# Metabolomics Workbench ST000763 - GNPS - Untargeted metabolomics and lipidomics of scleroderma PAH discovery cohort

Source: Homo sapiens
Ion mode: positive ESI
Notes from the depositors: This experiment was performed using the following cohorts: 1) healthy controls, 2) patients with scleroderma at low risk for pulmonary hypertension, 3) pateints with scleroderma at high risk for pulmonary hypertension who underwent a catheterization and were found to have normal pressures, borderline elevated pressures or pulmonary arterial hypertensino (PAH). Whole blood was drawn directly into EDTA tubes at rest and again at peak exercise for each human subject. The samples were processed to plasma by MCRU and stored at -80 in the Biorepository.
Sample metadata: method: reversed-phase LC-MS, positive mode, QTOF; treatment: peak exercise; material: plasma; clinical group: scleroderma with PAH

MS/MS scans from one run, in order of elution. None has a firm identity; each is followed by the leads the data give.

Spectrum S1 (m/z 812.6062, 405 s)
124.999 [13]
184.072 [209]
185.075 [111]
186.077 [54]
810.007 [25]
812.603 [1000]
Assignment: Likely the lipid PC 38:4 (C46H84NO8P, [M+H]+). The selected precursor is its M+2 isotope peak.

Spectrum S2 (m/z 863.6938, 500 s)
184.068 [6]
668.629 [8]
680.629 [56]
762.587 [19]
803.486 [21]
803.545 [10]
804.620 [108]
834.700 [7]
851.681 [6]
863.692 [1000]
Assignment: Tentatively the lipid SM 44:2;O2 (C49H97N2O6P, [M+Na]+).

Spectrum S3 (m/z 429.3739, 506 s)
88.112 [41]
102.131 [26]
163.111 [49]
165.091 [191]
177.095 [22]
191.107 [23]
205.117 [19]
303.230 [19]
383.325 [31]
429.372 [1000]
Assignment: Peaks explained: 191.107 C12H15O2+, 165.091 C10H13O2+, 163.111 C11H15O+. Ion formula probably C29H49O2+.

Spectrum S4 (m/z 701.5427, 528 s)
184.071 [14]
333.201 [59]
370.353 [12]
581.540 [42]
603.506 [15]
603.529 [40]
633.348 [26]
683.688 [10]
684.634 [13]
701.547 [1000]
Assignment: Ion formula probably C45H74NaO4+. Another ion of the same compound would help confirm this.

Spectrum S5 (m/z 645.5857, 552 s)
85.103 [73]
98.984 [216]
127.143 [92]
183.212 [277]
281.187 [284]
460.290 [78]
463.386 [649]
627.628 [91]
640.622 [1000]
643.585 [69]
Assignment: Not annotated.

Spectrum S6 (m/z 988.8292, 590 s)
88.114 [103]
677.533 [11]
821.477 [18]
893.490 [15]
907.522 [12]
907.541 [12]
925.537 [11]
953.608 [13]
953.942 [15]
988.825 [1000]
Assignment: Ion formula probably C64H110NO6+.

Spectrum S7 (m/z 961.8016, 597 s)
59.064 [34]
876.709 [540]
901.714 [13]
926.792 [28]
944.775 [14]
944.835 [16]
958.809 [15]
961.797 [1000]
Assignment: Ion formula probably C61H105N2O6+. Another ion of the same compound would help confirm this.

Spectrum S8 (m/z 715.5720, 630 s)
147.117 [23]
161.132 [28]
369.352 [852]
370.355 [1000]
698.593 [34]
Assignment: Tentative formulas, best first: C40H80N2O6P+ 0.30.

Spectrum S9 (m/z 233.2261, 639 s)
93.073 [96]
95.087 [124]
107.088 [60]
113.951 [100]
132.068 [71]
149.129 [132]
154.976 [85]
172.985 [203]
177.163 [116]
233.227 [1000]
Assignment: Ion formula probably C17H29+. The call may need more than this one scan.

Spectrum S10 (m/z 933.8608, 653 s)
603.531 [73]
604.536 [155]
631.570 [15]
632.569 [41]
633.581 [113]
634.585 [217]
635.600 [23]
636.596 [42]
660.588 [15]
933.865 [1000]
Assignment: Ion formula probably C58H113N2O6+. Another ion of the same compound would help confirm this.

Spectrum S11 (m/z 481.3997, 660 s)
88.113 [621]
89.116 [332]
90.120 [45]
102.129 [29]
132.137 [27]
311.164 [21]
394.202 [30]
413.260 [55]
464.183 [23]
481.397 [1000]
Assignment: Ion formula probably C28H53N2O4+. Another ion of the same compound would help confirm this.

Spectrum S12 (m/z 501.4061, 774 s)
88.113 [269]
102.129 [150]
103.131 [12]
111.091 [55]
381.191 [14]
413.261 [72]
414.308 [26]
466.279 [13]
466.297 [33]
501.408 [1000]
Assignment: Tentative formulas, best first: C31H53N2O3+ 0.15. By mass alone: 111.091 C6H11N2+, 102.129 C6H16N+, 88.113 C5H14N+.

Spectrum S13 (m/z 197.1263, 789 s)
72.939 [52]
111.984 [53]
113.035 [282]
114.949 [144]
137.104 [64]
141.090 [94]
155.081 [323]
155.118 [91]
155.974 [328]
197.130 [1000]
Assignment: Mass differences fit C3H6 to 155.081, C2H4O2 to 137.104.

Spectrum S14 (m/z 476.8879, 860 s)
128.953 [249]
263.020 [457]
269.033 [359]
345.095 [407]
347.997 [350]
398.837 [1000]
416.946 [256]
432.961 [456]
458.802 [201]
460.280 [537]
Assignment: Unknown.

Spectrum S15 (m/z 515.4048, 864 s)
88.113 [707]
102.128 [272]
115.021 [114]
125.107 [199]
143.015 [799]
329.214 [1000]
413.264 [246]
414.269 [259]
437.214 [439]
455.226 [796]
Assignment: By mass alone: 125.107 C7H13N2+, 102.128 C6H16N+.

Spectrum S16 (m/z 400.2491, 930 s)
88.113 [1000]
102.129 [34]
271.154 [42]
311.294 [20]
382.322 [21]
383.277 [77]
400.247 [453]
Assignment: Tentative formulas, best first: C24H34NO4+ 0.19. By mass alone: 88.113 C5H14N+.

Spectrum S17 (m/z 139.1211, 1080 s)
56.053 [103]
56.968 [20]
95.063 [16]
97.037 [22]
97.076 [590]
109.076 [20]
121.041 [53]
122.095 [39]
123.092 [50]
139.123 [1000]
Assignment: Not annotated.
